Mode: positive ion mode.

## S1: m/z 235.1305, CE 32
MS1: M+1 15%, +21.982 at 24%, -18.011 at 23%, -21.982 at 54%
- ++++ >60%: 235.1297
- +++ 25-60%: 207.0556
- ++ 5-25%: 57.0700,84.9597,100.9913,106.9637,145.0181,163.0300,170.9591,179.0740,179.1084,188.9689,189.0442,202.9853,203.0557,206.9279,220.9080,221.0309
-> Composition C12H20NaO3+; not identified further. This ion alone may not settle the call. Elutes at 12.3 min.

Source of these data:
Organism: Homo sapiens
Mass spectrometer: Thermo Q Exactive HF-X Orbitrap
Study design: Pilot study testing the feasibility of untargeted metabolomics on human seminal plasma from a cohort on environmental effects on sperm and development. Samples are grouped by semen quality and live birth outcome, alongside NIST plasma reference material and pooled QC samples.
Birth outcome: Not-live birth
Clinical group: normal semen quality
Material: seminal plasma
Run details: seminal quality: NSQ
Data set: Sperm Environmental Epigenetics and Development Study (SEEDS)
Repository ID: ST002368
